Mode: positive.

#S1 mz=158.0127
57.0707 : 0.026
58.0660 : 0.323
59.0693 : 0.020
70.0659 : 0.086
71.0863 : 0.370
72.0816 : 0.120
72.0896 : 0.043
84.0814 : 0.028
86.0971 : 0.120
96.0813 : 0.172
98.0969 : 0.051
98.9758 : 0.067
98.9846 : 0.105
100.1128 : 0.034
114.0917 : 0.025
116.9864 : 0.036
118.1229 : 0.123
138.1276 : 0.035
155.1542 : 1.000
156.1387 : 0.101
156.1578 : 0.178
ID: No formula scored well. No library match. The spectrum may be mixed. Retention time: 2.2 min. Collision energy 30.

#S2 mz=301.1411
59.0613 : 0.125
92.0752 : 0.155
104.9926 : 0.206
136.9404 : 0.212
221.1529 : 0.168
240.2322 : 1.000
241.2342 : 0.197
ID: The ion is C16H22NaO4+. This ion alone may not settle the call. Much of the strong signal is not assigned to this ion. The spectrum may be mixed. Retention time: 4.4 min. Collision energy 30.

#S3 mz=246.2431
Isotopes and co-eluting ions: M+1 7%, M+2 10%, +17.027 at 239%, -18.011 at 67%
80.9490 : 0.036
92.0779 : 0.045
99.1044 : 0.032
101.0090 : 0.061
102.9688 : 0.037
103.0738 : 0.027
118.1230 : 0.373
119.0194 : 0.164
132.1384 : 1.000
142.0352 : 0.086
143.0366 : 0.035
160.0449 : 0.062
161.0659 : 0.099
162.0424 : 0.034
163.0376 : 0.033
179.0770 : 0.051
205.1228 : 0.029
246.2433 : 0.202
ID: Tentative composition C14H32NO2+. Retention time: 3.2 min. Collision energy 30.
Assigned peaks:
- m/z 246.2433 C14H32NO2+ precursor
- m/z 132.1384 C7H18NO+ loss of C7H14O
- m/z 118.1230 C6H16NO+ loss of C8H16O

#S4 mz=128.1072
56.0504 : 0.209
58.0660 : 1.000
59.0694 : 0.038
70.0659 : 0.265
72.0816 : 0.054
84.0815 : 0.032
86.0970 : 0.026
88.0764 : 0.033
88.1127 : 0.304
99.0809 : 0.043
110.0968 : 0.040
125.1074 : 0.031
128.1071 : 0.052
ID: C7H14NO+; most likely C7H13NO as [M+H]+. No structure assigned. The spectrum may be mixed. Retention time: 5.5 min. Collision energy 30.
Assigned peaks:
- m/z 128.1071 C7H14NO+ precursor
- m/z 99.0809 C6H11O+ loss of CH3N
- m/z 72.0816 C4H10N+ loss of C3H4O
- m/z 70.0659 C4H8N+ loss of C3H6O
- m/z 58.0660 C3H8N+ loss of C4H6O
- m/z 56.0504 C3H6N+ loss of C4H8O

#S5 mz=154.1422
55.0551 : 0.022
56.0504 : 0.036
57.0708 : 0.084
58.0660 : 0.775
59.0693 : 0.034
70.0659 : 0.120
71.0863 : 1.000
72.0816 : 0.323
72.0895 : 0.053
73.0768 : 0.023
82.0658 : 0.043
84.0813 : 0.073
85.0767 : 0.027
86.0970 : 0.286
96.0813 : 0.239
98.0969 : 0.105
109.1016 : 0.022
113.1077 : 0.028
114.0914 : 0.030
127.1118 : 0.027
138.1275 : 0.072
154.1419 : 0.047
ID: The ion is C9H17N2+. What was isolated is the M+1 isotope of that ion. The spectrum may be mixed. Retention time: 3.0 min. Collision energy 30.

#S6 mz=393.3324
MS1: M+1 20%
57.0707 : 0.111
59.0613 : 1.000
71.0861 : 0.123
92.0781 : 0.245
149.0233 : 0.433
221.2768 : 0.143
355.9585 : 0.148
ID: Small ions: 149.0233 C8H5O3+, 71.0861 C5H11+. No formula scored well. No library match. Retention time: 5.1 min. Collision energy 30.

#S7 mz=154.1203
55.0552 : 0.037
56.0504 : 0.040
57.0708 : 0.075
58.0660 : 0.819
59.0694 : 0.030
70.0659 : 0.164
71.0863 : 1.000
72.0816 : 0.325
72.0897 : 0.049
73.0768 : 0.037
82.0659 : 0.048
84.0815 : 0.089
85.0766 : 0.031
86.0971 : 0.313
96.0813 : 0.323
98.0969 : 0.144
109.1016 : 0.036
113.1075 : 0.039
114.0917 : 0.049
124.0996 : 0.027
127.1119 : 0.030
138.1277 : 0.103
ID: C7H17NNaO+; most likely C7H17NO as [M+Na]+. No structure assigned. Likely class: Organonitrogen compounds. This ion alone may not settle the call. The spectrum may be mixed. Retention time: 2.3 min. Collision energy 30.
Assigned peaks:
- m/z 98.0969 C6H12N+ loss of CH5NaO
- m/z 86.0971 C5H12N+ loss of C2H5NaO
- m/z 84.0815 C5H10N+ loss of C2H7NaO
- m/z 72.0816 C4H10N+ loss of C3H7NaO
- m/z 71.0863 C5H11+ loss of C2H6NNaO
- m/z 70.0659 C4H8N+ loss of C3H9NaO
- m/z 58.0660 C3H8N+ loss of C4H9NaO
- m/z 57.0708 C4H9+ loss of C3H8NNaO

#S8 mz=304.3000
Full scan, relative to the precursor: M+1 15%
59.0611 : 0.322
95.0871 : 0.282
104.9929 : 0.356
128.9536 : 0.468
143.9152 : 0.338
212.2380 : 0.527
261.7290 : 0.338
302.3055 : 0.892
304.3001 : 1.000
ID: Tentative composition C21H38N+. Much of the strong signal is not assigned to this ion. Retention time: 5.7 min. Collision energy 30.

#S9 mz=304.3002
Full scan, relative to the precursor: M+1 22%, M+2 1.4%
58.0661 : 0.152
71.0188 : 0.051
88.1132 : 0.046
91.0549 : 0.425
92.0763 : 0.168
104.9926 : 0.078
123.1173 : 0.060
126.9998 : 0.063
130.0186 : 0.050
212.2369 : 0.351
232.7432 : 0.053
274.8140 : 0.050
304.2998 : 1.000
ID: The ion is C21H38N+. A better scan would help confirm this. Retention time: 4.8 min. Collision energy 30.

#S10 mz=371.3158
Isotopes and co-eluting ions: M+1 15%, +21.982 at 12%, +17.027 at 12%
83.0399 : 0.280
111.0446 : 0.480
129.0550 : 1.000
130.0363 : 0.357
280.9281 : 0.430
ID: Tentative composition C22H43O4+. Retention time: 3.0 min. Collision energy 30.
Assigned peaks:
- m/z 129.0550 C6H9O3+
- m/z 111.0446 C6H7O2+

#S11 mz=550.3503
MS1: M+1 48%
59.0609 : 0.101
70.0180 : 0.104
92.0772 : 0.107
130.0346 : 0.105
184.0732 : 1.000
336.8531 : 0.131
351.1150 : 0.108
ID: A weak lead: PC 19:1, C27H52NO8P, [M+H]+. Retention time: 6.3 min. Collision energy 30.
Assigned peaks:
- m/z 184.0732 C5H15NO4P+

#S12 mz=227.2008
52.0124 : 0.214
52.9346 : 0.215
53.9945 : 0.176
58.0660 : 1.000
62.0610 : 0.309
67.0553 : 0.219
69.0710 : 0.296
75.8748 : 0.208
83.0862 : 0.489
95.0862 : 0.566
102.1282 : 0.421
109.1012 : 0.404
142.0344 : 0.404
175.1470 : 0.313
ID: Tentative composition C14H27O2+. Much of the strong signal is not assigned to this ion. The spectrum may be mixed. Retention time: 5.0 min. Collision energy 30.

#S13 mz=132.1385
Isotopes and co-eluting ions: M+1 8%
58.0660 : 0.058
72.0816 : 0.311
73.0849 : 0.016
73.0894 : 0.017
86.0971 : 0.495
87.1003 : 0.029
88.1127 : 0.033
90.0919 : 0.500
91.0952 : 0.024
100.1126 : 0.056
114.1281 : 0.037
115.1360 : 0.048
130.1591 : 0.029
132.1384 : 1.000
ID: C7H18NO+; most likely C7H17NO as [M+H]+. No structure assigned. Retention time: 4.5 min. Collision energy 30.
Assigned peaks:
- m/z 132.1384 C7H18NO+ precursor
- m/z 114.1281 C7H16N+ loss of H2O
- m/z 100.1126 C6H14N+ loss of CH4O
- m/z 90.0919 C4H12NO+ loss of C3H6
- m/z 88.1127 C5H14N+ loss of C2H4O
- m/z 86.0971 C5H12N+ loss of C2H6O
- m/z 72.0816 C4H10N+ loss of C3H8O
- m/z 58.0660 C3H8N+ loss of C4H10O
Candidates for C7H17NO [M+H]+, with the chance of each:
- N-methyl-N-propylpropan-1-amine oxide, CCC[N+](C)([O-])CCC (in silico), p=0.13
- not listed, p=0.87

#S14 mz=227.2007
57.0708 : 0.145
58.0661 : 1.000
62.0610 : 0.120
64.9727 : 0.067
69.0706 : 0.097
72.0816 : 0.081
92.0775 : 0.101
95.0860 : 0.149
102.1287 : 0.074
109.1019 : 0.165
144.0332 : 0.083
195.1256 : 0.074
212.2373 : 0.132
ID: Tentative composition C14H27O2+. Much of the strong signal is not assigned to this ion. The spectrum may be mixed. Retention time: 5.3 min. Collision energy 30.

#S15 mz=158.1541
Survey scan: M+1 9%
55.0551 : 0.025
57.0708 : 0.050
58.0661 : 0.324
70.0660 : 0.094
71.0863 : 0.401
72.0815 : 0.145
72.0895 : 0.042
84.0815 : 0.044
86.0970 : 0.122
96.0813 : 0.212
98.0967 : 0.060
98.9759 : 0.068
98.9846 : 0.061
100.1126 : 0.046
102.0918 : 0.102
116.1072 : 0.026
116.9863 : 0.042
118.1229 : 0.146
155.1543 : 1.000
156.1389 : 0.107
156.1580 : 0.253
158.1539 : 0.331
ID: C9H20NO+; most likely C9H19NO as [M+H]+. No structure assigned. Retention time: 2.9 min. Collision energy 30.
Assigned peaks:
- m/z 158.1539 C9H20NO+ precursor
- m/z 118.1229 C6H16NO+ loss of C3H4
- m/z 102.0918 C5H12NO+ loss of C4H8
- m/z 100.1126 C6H14N+ loss of C3H6O
- m/z 98.0967 C6H12N+ loss of C3H8O
- m/z 96.0813 C6H10N+ loss of C3H10O
- m/z 86.0970 C5H12N+ loss of C4H8O
- m/z 84.0815 C5H10N+ loss of C4H10O
- m/z 72.0815 C4H10N+ loss of C5H10O
- m/z 71.0863 C5H11+ loss of C4H9NO
- m/z 70.0660 C4H8N+ loss of C5H12O
- m/z 58.0661 C3H8N+ loss of C6H12O
- m/z 57.0708 C4H9+ loss of C5H11NO

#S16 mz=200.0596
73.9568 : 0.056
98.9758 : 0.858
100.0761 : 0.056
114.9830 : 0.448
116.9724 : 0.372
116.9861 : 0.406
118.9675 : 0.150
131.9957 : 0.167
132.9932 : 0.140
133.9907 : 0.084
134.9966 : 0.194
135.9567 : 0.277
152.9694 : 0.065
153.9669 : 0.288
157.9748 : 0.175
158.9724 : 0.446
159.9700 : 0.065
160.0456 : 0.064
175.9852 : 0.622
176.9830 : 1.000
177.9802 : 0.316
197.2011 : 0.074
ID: No formula scored well. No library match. The spectrum may be mixed. Retention time: 4.1 min. Collision energy 30.

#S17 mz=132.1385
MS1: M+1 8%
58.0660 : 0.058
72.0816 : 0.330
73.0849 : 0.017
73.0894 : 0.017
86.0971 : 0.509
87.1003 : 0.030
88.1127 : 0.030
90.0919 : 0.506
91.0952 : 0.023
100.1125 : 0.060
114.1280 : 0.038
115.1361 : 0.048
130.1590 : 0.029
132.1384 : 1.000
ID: C7H18NO+; most likely C7H17NO as [M+H]+. No structure assigned. Likely class: Organonitrogen compounds. Retention time: 5.4 min. Collision energy 30.
Assigned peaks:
- m/z 132.1384 C7H18NO+ precursor
- m/z 114.1280 C7H16N+ loss of H2O
- m/z 100.1125 C6H14N+ loss of CH4O
- m/z 90.0919 C4H12NO+ loss of C3H6
- m/z 88.1127 C5H14N+ loss of C2H4O
- m/z 86.0971 C5H12N+ loss of C2H6O
- m/z 72.0816 C4H10N+ loss of C3H8O
- m/z 58.0660 C3H8N+ loss of C4H10O
Candidates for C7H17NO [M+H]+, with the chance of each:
- N-methyl-N-propylpropan-1-amine oxide, CCC[N+](C)([O-])CCC (in silico), p=0.13
- not listed, p=0.87

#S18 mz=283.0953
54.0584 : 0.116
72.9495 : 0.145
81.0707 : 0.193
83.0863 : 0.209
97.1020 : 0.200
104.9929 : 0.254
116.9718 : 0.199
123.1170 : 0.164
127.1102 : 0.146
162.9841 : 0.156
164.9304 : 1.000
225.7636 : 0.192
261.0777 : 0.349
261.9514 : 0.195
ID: Small ions: 123.1170 C9H15+, 97.1020 C7H13+, 83.0863 C6H11+. No formula scored well. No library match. The spectrum may be mixed. Retention time: 2.1 min. Collision energy 30.

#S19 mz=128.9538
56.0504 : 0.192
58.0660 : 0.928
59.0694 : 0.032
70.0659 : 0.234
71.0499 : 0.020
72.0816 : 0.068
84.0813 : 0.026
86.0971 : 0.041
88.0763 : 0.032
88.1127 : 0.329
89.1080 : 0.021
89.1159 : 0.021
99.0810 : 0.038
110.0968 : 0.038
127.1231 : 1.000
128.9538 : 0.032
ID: No formula scored well. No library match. Retention time: 4.7 min. Collision energy 30.

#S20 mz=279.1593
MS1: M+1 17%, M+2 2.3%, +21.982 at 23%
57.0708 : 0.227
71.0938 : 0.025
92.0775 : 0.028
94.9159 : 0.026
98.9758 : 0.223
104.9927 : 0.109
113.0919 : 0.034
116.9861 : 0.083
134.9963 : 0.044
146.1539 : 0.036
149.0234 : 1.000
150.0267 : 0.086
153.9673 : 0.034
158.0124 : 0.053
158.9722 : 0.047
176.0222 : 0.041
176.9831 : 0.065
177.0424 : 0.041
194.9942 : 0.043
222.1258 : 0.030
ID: [M+H]+ of C16H22O4; best candidate, uncertain: MEHP, CCCCC(CC)COC(=O)c1ccccc1C(=O)O. Likely class: Benzene and substituted derivatives. Retention time: 4.4 min. Collision energy 30.
Assigned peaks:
- m/z 149.0234 C8H5O3+ loss of C8H18O
- m/z 57.0708 C4H9+
Candidates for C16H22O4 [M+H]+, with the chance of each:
- MEHP, CCCCC(CC)COC(=O)c1ccccc1C(=O)O, p=0.54
- Dibutyl phthalate, CCCCOC(=O)c1ccccc1C(=O)OCCCC, p=0.08
- Octyl hydrogen phthalate, CCCCCCCCOC(=O)c1ccccc1C(=O)O, p=0.06
- Diisobutyl phthalate, CC(C)COC(=O)c1ccccc1C(=O)OCC(C)C, p=0.04
- not listed, p=0.28

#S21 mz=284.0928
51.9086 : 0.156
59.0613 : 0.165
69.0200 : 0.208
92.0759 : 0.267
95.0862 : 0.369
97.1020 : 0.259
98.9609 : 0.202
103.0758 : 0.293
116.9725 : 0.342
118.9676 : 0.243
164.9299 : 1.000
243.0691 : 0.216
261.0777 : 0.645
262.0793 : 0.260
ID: Small ions: 103.0758 C5H11O2+. No formula scored well. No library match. The spectrum may be mixed. Retention time: 2.1 min. Collision energy 30.

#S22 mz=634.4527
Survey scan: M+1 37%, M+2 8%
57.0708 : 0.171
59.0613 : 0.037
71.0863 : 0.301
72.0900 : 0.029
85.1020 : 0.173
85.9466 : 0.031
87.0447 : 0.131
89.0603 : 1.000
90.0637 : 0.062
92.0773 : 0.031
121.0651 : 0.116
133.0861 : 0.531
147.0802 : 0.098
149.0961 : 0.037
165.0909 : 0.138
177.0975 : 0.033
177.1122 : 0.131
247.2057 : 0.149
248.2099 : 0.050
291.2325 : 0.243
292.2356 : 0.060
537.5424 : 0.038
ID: [M+NH4]+ of C33H60O10; best candidate, uncertain: Nonoxynol-9, CCCCCCCCCc1ccc(OCCOCCOCCOCCOCCOCCOCCOCCOCCO)cc1. Retention time: 5.4 min. Collision energy 30.
Assigned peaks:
- m/z 291.2325 C19H31O2+
- m/z 247.2057 C17H27O+
- m/z 177.1122 C8H17O4+
- m/z 165.0909 C10H13O2+
- m/z 147.0802 C10H11O+
- m/z 133.0861 C6H13O3+
- m/z 121.0651 C8H9O+
- m/z 89.0603 C4H9O2+
- m/z 87.0447 C4H7O2+
- m/z 85.1020 C6H13+
- m/z 71.0863 C5H11+
- m/z 57.0708 C4H9+
Candidates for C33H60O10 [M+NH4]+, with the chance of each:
- Nonoxynol-9, CCCCCCCCCc1ccc(OCCOCCOCCOCCOCCOCCOCCOCCOCCO)cc1, p=0.52
- CCCCCCC(C)(C)c1ccc(OCCOCCOCCOCCOCCOCCOCCOCCOCCO)cc1, p=0.08
- CCC(C)CC(C)(CC)c1ccc(OCCOCCOCCOCCOCCOCCOCCOCCOCCO)cc1, p=0.06
- CCC(C)CCC(CC)c1ccc(OCCOCCOCCOCCOCCOCCOCCOCCOCCO)cc1, p=0.06
- not listed, p=0.28

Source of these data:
Sample origin: Homo sapiens
Mass spectrometer: Thermo Q Exactive Orbitrap
Material: cultured cells
Strain: K562
Genotype: IFITM3 overexpression
Sample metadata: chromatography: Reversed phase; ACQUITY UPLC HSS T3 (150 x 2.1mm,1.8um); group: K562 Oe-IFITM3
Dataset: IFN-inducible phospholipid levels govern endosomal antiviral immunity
